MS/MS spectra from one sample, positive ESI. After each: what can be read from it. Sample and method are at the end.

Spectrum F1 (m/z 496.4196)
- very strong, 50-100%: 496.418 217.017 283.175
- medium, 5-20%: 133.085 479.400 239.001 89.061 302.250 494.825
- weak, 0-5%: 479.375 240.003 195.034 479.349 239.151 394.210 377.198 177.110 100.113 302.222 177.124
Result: Ion formula probably C26H58NO7+. This scan alone may not settle the call. Eluted at 2.4 min.

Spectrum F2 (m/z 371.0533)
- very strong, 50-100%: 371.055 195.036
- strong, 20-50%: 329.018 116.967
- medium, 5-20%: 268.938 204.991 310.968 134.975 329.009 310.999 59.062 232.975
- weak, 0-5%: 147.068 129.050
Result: Likely metal adduct ion. This scan alone may not settle the call. (p = 0.76). Eluted at 2.4 min.

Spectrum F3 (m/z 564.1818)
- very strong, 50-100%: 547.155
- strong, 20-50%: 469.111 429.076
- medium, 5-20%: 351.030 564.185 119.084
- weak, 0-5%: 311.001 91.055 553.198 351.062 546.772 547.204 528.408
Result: Losses from the precursor: NH3 to 547.155. Formula: undetermined. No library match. Eluted at 2.4 min.

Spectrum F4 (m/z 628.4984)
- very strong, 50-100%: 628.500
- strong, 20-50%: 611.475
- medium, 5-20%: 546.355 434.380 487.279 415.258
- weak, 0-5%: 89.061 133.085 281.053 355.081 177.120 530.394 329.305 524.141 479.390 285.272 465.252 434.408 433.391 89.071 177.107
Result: Ion formula probably C32H70NO10+. This scan alone may not settle the call. Eluted at 2.4 min.

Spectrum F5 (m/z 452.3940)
- very strong, 50-100%: 452.396 [C24H54NO6+ (precursor)] 239.149 [C10H23O6+]
- strong, 20-50%: 435.365 133.087
- medium, 5-20%: 89.061 417.330 271.935 198.001 393.295 59.062 195.030 391.941 149.023 393.312 392.277
- weak, 0-5%: 289.951 87.044 [C4H7O2+] 121.100 [C9H13+] 417.309 410.190 392.181 280.297
Result: Ion formula probably C24H54NO6+. This scan alone may not settle the call. (p = 0.60). Eluted at 2.4 min.
Possible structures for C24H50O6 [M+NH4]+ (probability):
- 34% CCCCCCCCCCCCCCOCCOCCOCCOCCOCCO
- 66% other

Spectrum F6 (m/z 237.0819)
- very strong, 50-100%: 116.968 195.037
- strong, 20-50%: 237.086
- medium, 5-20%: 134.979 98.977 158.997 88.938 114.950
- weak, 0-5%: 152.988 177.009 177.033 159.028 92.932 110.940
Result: Probably not a sample metabolite as such: calcium adduct ion, CaC8H21O3S+. (p = 0.93). Eluted at 2.5 min.

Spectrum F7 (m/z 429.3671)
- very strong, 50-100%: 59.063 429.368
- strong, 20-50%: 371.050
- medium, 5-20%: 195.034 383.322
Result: The ion is C24H49N2O4+. Another ion of the same compound would help confirm this. Eluted at 2.5 min.

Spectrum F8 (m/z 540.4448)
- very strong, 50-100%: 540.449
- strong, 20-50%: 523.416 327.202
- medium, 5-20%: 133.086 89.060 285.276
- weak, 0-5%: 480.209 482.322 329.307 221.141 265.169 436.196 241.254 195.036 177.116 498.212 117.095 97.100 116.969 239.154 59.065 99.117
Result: Ion formula probably C28H62NO8+. This scan alone may not settle the call. Eluted at 2.5 min.

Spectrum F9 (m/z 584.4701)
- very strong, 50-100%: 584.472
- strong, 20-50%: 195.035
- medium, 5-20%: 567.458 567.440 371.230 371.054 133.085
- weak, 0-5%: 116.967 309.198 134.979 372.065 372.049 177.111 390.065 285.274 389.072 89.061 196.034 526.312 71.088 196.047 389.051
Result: Ion formula probably C30H66NO9+. This scan alone may not settle the call. Eluted at 2.5 min.

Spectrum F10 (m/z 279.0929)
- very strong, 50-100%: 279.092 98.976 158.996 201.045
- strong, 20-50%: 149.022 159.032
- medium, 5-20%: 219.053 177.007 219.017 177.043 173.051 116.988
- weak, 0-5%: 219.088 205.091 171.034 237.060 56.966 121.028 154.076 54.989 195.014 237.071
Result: The ion is C18H16OP+. Much of the strong signal is not assigned to this ion. Eluted at 2.5 min.

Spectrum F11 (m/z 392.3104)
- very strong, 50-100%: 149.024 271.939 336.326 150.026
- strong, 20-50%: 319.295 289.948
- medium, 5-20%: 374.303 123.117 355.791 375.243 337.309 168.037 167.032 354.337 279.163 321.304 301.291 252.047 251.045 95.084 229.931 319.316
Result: Fragments with one fitting formula: 123.117 C9H15+. Formula: undetermined. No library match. Eluted at 2.5 min.

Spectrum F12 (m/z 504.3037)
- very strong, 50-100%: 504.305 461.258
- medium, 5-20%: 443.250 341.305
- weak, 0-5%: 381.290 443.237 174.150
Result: The ion is C23H48NNaO7P+. This scan alone may not settle the call. Eluted at 2.5 min.

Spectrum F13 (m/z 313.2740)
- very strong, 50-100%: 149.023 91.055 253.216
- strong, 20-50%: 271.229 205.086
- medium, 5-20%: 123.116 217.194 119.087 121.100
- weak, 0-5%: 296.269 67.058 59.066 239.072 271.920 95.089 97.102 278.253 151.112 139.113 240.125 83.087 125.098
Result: Losses from the precursor: C3H6 to 271.229. Fragments with one fitting formula: 123.116 C9H15+. Formula: undetermined. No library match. Eluted at 2.6 min.

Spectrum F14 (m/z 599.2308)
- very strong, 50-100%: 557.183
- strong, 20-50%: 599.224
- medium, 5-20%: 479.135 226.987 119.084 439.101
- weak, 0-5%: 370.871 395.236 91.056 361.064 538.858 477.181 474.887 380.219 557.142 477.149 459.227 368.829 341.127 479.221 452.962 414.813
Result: Formula: undetermined. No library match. Eluted at 2.6 min.

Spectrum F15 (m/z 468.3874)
- very strong, 50-100%: 468.388 [C24H54NO7+ (precursor)]
- strong, 20-50%: 283.176 [C12H27O7+]
- medium, 5-20%: 133.083 451.356 177.115 [C11H15NO+•] 89.061
- weak, 0-5%: 127.111 133.092 221.132 57.072 59.062 151.095
Result: Ion formula probably C24H54NO7+. This scan alone may not settle the call. (p = 0.69). Eluted at 2.6 min.

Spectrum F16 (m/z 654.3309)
- very strong, 50-100%: 637.303 [C33H51O8P2+]
- strong, 20-50%: 581.241 [C29H43O8P2+]
- medium, 5-20%: 654.330 [C33H54NO8P2+ (precursor)] 525.179 [C25H35O8P2+]
- weak, 0-5%: 393.084 337.025 469.120
Result: Tentatively CC(C)(C)c1ccc(OP2(=O)OCC3(CO2)COP(=O)(Oc2ccc(C(C)(C)C)cc2C(C)(C)C)OC3)c(C(C)(C)C)c1 (C33H50O8P2, [M+NH4]+). (p = 0.50). Eluted at 2.6 min.
Possible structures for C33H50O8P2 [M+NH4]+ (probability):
- 50% CC(C)(C)c1ccc(OP2(=O)OCC3(CO2)COP(=O)(Oc2ccc(C(C)(C)C)cc2C(C)(C)C)OC3)c(C(C)(C)C)c1
- 50% other

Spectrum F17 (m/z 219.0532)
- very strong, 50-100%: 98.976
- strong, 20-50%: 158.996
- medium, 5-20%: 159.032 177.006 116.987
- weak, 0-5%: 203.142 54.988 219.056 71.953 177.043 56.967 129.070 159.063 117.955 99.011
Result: Likely metal adduct ion. (p = 0.60). Eluted at 2.6 min.

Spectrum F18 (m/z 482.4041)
- very strong, 50-100%: 482.402 [C25H56NO7+ (precursor)] 283.174 [C12H27O7+]
- medium, 5-20%: 89.061 465.384 133.087 464.317 177.115 283.046 465.341 195.124
- weak, 0-5%: 465.404 281.055 219.044 465.370 341.298 239.147 223.054 201.040 301.053 299.085 465.124 373.099
Result: Ion formula probably C25H56NO7+. This scan alone may not settle the call. (p = 0.58). Eluted at 2.7 min.
Possible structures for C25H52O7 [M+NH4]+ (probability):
- 27% CCCCCCCCCCCCCOCCOCCOCCOCCOCCOCCO
- 73% other

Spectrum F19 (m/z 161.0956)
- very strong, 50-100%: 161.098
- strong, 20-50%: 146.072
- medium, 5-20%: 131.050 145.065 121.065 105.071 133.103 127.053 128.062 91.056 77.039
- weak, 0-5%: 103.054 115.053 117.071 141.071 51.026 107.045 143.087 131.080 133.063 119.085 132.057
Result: Losses from the precursor: C2H6O to 115.053. Fragments with one fitting formula: 121.065 C8H9O+, 119.085 C9H11+, 103.054 C8H7+, 77.039 C6H5+. Formula: undetermined. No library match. Eluted at 2.7 min.

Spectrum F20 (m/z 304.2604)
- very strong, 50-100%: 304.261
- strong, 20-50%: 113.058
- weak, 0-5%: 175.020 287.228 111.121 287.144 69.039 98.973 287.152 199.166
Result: The ion is C18H35NNaO+. Another ion of the same compound would help confirm this. Eluted at 2.7 min.

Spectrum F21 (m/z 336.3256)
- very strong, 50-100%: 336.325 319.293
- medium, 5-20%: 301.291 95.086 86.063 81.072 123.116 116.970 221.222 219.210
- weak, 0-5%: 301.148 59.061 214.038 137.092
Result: The ion is C22H42NO+. This scan alone may not settle the call. Eluted at 2.7 min.

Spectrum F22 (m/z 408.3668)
- very strong, 50-100%: 391.340 [C22H47O5+]
- strong, 20-50%: 149.023 195.123 [C8H19O5+] 408.371 [C22H50NO5+ (precursor)] 391.283
- medium, 5-20%: 89.060 133.086 251.046 177.111 195.038 279.165 225.063
- weak, 0-5%: 167.034 57.071 85.102 71.084 113.136 261.153 60.052 107.068
Result: [M+NH4]+ of C22H46O5; a weak lead is 2-[2-[2-(2-tetradecoxyethoxy)ethoxy]ethoxy]ethanol, CCCCCCCCCCCCCCOCCOCCOCCOCCO or something close to it. Likely class: Organooxygen compounds. (p = 0.62). Eluted at 2.7 min.
Possible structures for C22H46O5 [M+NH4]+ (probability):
- 62% 2-[2-[2-(2-tetradecoxyethoxy)ethoxy]ethoxy]ethanol, CCCCCCCCCCCCCCOCCOCCOCCOCCO
- 38% other

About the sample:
Source: Mus musculus
Genotype: db/db diabetic
Health: diabetic
Material: Retina
Method: positive ion mode
Data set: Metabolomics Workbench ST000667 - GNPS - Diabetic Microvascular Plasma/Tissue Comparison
Tags: Metabolomics Workbench, ST000667, MS analysis
